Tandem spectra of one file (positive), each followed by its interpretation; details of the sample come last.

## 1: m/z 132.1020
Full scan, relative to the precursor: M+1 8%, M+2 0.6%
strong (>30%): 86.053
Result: Tentative composition C6H14NO2+. Much of the strong signal is not assigned to this ion. Retention time: 11.8 min. Collision energy 35.

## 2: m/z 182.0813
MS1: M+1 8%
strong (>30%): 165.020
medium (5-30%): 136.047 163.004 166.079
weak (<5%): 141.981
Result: Tentative composition C9H12NO3+. A better scan would help confirm this. Much of the strong signal is not assigned to this ion. Retention time: 11.8 min. Collision energy 35.

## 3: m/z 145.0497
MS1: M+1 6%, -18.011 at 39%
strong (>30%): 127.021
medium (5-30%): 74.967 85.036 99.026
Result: Tentative composition C6H9O4+. A better scan would help confirm this. Much of the strong signal is not assigned to this ion. Retention time: 11.9 min. Collision energy 35.

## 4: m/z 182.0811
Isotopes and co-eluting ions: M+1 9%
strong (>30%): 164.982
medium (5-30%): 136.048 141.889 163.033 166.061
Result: Tentative composition C9H12NO3+. A better scan would help confirm this. Much of the strong signal is not assigned to this ion. Retention time: 11.9 min. Collision energy 35.

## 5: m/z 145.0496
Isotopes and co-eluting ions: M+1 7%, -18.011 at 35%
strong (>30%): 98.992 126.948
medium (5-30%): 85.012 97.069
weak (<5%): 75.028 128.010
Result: Tentative composition C6H9O4+. A better scan would help confirm this. Much of the strong signal is not assigned to this ion. Retention time: 11.9 min. Collision energy 35.

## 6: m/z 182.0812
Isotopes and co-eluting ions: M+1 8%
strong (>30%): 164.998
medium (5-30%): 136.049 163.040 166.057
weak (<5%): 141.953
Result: Tentative composition C9H12NO3+. A better scan would help confirm this. Much of the strong signal is not assigned to this ion. Retention time: 11.9 min. Collision energy 35.

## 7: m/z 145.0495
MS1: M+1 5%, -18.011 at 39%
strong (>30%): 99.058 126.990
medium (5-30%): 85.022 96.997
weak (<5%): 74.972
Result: Tentative composition C6H9O4+. A better scan would help confirm this. Much of the strong signal is not assigned to this ion. Retention time: 11.9 min. Collision energy 35.

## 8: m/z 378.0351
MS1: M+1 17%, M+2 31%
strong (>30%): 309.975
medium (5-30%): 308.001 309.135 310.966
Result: Likely inorganic or metal-containing ion. A better scan would help confirm this. Retention time: 11.9 min. Collision energy 35.

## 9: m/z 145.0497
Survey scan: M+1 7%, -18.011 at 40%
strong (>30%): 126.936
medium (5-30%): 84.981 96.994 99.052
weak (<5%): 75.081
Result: Tentative composition C6H9O4+. A better scan would help confirm this. Much of the strong signal is not assigned to this ion. Retention time: 11.9 min. Collision energy 35.

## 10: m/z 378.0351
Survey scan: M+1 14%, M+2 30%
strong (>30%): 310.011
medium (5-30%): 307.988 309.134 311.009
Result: Likely inorganic or metal-containing ion. A better scan would help confirm this. Retention time: 12.0 min. Collision energy 35.

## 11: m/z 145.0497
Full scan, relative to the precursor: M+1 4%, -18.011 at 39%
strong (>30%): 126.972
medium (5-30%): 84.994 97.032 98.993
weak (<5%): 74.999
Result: Tentative composition C6H9O4+. A better scan would help confirm this. Much of the strong signal is not assigned to this ion. Retention time: 12.0 min. Collision energy 35.

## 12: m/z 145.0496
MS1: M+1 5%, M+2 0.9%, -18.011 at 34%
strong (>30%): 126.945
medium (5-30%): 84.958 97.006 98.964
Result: Tentative composition C6H9O4+. A better scan would help confirm this. Much of the strong signal is not assigned to this ion. Retention time: 12.0 min. Collision energy 35.

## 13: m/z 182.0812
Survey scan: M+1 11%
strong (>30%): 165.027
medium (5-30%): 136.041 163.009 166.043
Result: Tentative composition C9H12NO3+. A better scan would help confirm this. Much of the strong signal is not assigned to this ion. Retention time: 12.0 min. Collision energy 35.

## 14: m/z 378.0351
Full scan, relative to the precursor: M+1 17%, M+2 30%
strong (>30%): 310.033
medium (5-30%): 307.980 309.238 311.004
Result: Likely inorganic or metal-containing ion. A better scan would help confirm this. Retention time: 12.0 min. Collision energy 35.

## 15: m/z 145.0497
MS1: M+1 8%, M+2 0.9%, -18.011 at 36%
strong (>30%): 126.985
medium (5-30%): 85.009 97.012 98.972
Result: Tentative composition C6H9O4+. A better scan would help confirm this. Much of the strong signal is not assigned to this ion. Retention time: 12.0 min. Collision energy 35.

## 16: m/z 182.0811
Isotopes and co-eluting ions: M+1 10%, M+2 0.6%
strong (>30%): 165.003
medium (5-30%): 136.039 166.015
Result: Tentative composition C9H12NO3+. A better scan would help confirm this. Much of the strong signal is not assigned to this ion. Retention time: 12.1 min. Collision energy 35.

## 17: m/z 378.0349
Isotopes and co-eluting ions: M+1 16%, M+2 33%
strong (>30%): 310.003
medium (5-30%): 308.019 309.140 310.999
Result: Likely inorganic or metal-containing ion. A better scan would help confirm this. Retention time: 12.1 min. Collision energy 35.

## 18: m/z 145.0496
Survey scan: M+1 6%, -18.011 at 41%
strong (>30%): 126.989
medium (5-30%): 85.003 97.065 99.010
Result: Tentative composition C6H9O4+. Much of the strong signal is not assigned to this ion. Retention time: 12.1 min. Collision energy 35.

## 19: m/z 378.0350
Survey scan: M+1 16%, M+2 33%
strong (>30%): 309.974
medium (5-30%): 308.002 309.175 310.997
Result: Likely inorganic or metal-containing ion. A better scan would help confirm this. Retention time: 12.1 min. Collision energy 35.

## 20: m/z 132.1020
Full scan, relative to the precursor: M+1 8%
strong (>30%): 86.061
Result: Tentative composition C6H14NO2+. Retention time: 12.1 min. Collision energy 35.
Peak assignments: 86.061 = C4H8NO+ loss of C2H6O

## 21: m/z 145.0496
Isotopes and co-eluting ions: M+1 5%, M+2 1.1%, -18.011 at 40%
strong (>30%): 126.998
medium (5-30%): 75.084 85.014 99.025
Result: Tentative composition C6H9O4+. Much of the strong signal is not assigned to this ion. Retention time: 12.1 min. Collision energy 35.

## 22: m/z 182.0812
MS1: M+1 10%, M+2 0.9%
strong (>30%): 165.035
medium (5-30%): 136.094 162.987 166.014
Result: Tentative composition C9H12NO3+. A better scan would help confirm this. Much of the strong signal is not assigned to this ion. Retention time: 12.1 min. Collision energy 35.

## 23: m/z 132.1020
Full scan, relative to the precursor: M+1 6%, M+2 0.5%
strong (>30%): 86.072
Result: Composition C6H14NO2+; not identified further. A better scan would help confirm this. Retention time: 12.1 min. Collision energy 35.

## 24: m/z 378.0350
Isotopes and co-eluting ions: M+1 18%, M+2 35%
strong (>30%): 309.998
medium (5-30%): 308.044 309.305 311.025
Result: Likely inorganic or metal-containing ion. A better scan would help confirm this. Retention time: 12.1 min. Collision energy 35.

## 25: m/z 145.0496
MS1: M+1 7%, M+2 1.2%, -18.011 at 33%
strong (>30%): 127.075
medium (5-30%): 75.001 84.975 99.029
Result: Tentative composition C6H9O4+. A better scan would help confirm this. Much of the strong signal is not assigned to this ion. Retention time: 12.1 min. Collision energy 35.

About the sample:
Listed for the study as a whole: Jatropha curcas, blank sample
Acquired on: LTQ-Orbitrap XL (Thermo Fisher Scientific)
This injection: organism: Jatropha curcas; dev stage: stage 3; tissue: fruit
Study: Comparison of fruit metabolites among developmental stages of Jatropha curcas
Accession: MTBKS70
